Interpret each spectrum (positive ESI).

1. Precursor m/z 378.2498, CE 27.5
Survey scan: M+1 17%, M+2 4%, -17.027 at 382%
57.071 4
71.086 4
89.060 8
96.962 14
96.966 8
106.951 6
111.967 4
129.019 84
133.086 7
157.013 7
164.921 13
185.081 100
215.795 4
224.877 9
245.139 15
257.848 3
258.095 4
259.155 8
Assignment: Likely Tributyl citrate, CCCCOC(=O)CC(O)(CC(=O)OCCCC)C(=O)OCCCC (C18H32O7, [M+NH4]+). Likely class: Carboxylic acids and derivatives. Estimated probability 0.72. It comes off at 15.3 min.
Structure candidates for C18H32O7 [M+NH4]+, most likely first: Tributyl citrate, CCCCOC(=O)CC(O)(CC(=O)OCCCC)C(=O)OCCCC, p=72%; tris(2-methylpropyl) 2-hydroxypropane-1,2,3-tricarboxylate, CC(C)COC(=O)CC(O)(CC(=O)OCC(C)C)C(=O)OCC(C)C, p=5%; dibutyl 2-(1-butylperoxyethenyl)-2-hydroxybutanedioate, C=C(OOCCCC)C(O)(CC(=O)OCCCC)C(=O)OCCCC, p=3%; other, p=20%
Peak assignments: 259.155 C13H23O5+; 245.139 C12H21O5+; 185.081 C9H13O4+; 157.013 C6H5O5+; 133.086 C6H13O3+; 129.019 C5H5O4+; 89.060 C4H9O2+; 57.071 C4H9+

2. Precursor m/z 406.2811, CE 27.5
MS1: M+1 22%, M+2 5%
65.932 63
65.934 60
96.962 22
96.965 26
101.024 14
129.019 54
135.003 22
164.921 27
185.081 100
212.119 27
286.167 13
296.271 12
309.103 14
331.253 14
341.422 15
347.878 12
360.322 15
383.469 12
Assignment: Ion formula C20H40NO7+; adduct and structure open. A better scan would help confirm this. Much of the strong signal is not assigned to this ion. It comes off at 15.3 min.

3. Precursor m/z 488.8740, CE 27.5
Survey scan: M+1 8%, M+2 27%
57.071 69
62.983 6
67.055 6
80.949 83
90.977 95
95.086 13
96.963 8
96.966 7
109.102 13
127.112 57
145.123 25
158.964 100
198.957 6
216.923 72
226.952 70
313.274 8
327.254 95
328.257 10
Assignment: Reads as salt cluster ion (C6O6ClF9Na5+). Estimated probability 0.73. It comes off at 15.3 min.

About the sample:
Source: Homo sapiens
MS platform: Thermo Q Exactive Orbitrap
Preparation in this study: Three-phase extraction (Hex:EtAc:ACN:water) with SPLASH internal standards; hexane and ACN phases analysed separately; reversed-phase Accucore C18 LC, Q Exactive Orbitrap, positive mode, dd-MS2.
Study design: Lipid composition of human white adipose tissue from abdominal and gluteal depots was compared in paired samples from healthy donors. Lipids were separated by three-phase extraction into neutral (hexane) and polar (acetonitrile) phases and analysed by LC-MS/MS.
Material: adipose tissue
Clinical group: healthy
Extract: acetonitrile phase (polar lipids)
Run details: extraction phase: ACN
Study: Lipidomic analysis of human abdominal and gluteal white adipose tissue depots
